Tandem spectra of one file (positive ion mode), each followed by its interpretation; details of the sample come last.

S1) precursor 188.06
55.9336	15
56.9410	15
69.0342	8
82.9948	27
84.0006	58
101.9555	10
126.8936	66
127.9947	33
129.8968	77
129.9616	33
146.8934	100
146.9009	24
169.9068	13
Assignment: Likely inorganic or metal-containing ion. This scan alone may not settle the call. Confidence 0.78. Retention 133 s.

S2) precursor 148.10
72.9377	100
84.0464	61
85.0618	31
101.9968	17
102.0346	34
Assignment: Likely inorganic or metal-containing ion. This scan alone may not settle the call. Confidence 0.78. Retention 134 s.

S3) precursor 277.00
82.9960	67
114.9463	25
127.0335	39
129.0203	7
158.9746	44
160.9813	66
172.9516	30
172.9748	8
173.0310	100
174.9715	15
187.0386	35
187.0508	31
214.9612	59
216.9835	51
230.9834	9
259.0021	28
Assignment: Likely inorganic or metal-containing ion. This scan alone may not settle the call. Confidence 0.78. The spectrum may be mixed. Retention 135 s.

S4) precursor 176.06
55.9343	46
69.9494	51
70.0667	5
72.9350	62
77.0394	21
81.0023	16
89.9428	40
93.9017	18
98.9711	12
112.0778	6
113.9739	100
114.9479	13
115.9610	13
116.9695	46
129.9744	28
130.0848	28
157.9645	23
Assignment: Likely inorganic or metal-containing ion. Confidence 0.80. Retention 136 s.

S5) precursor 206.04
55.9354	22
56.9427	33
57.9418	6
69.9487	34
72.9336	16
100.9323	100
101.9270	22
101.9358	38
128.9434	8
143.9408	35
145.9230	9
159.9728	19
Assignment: Likely inorganic or metal-containing ion. Confidence 0.80. Retention 134 s.

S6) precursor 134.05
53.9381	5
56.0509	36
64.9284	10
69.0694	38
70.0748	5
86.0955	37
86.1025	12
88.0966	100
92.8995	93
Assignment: Likely inorganic or metal-containing ion. This scan alone may not settle the call. Confidence 0.78. Retention 134 s.

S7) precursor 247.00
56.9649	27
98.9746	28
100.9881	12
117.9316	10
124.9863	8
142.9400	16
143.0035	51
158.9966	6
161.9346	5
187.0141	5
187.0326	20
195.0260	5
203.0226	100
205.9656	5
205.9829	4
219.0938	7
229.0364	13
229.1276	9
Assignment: Likely inorganic or metal-containing ion. This scan alone may not settle the call. Confidence 0.78. Retention 135 s.

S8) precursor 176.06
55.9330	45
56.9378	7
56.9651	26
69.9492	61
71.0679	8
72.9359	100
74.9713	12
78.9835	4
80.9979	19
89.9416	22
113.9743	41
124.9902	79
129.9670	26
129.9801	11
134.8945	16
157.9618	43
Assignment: Likely inorganic or metal-containing ion. This scan alone may not settle the call. Confidence 0.78. Retention 133 s.

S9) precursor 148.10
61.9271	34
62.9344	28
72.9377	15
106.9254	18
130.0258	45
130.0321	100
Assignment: Likely inorganic or metal-containing ion. This scan alone may not settle the call. Confidence 0.78. Retention 136 s.

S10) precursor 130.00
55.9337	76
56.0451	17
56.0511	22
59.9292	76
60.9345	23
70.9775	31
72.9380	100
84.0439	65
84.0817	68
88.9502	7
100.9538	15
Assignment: Likely inorganic or metal-containing ion. Confidence 0.80. Retention 135 s.

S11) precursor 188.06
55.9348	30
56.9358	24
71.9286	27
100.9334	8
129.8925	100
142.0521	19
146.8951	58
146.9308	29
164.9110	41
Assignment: Likely inorganic or metal-containing ion. This scan alone may not settle the call. Confidence 0.78. Retention 136 s.

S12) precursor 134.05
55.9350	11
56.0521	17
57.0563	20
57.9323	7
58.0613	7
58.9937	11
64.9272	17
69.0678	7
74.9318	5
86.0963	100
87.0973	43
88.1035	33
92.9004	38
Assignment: Likely inorganic or metal-containing ion. This scan alone may not settle the call. Confidence 0.78. Retention 136 s.

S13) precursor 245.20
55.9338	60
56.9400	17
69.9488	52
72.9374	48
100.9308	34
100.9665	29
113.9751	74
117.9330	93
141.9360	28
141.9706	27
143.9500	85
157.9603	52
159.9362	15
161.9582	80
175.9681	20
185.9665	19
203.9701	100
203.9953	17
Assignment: Likely inorganic or metal-containing ion. Confidence 0.80. Retention 135 s.

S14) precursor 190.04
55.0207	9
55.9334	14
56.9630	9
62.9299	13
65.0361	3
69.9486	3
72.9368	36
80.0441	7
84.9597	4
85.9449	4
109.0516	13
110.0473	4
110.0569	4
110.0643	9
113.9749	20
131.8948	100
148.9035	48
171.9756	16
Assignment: Likely inorganic or metal-containing ion. This scan alone may not settle the call. Confidence 0.78. Retention 136 s.

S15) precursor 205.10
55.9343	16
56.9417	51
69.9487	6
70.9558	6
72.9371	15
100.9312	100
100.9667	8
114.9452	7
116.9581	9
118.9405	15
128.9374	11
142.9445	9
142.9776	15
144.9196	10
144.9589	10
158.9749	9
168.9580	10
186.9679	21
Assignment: Likely inorganic or metal-containing ion. Confidence 0.80. Retention 135 s.

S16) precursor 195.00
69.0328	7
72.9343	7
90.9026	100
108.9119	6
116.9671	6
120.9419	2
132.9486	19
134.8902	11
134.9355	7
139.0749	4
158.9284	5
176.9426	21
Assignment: Likely inorganic or metal-containing ion. Confidence 0.80. Retention 135 s.

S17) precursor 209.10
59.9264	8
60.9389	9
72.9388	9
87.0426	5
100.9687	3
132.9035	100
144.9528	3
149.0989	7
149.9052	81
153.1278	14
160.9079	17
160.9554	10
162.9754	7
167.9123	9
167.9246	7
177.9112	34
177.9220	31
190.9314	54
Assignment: Likely inorganic or metal-containing ion. Confidence 0.80. Retention 135 s.

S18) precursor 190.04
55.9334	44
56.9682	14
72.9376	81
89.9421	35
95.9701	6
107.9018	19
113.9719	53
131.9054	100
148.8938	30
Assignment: Likely inorganic or metal-containing ion. This scan alone may not settle the call. Confidence 0.78. Retention 134 s.

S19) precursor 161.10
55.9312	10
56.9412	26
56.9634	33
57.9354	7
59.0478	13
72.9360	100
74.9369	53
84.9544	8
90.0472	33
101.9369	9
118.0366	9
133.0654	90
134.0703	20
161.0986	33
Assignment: Likely inorganic or metal-containing ion. This scan alone may not settle the call. Confidence 0.78. Retention 134 s.

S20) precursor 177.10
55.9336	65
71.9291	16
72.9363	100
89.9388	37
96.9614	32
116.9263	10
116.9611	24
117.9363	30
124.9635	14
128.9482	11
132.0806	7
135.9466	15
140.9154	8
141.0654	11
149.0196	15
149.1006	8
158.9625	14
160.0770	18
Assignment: Likely inorganic or metal-containing ion. Confidence 0.80. The spectrum may be mixed. Retention 135 s.

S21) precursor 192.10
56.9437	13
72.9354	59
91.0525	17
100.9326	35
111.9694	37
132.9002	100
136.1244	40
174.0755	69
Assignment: Likely inorganic or metal-containing ion. This scan alone may not settle the call. Confidence 0.78. Retention 134 s.

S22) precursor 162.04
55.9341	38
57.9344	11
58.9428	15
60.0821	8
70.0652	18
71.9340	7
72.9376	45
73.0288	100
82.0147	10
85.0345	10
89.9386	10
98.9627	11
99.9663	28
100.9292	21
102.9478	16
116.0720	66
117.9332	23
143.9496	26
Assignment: Formula: undetermined. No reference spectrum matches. Retention 136 s.

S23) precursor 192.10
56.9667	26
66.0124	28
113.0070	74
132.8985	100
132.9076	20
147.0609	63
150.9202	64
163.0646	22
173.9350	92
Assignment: Likely inorganic or metal-containing ion. This scan alone may not settle the call. Confidence 0.78. Retention 136 s.

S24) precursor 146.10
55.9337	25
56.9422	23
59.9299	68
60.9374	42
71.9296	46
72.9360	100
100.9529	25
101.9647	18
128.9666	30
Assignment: Likely inorganic or metal-containing ion. Confidence 0.80. Retention 134 s.

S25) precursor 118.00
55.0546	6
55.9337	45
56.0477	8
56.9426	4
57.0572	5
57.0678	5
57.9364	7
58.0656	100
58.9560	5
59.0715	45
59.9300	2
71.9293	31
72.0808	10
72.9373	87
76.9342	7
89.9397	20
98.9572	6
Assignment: Likely inorganic or metal-containing ion. Confidence 0.80. Retention 135 s.

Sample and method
Species: Mus musculus
Mass spectrometer: ABI Sciex 5600 TripleTOF
Genotype: wild type
Material: serum
Treatment: untreated control
Run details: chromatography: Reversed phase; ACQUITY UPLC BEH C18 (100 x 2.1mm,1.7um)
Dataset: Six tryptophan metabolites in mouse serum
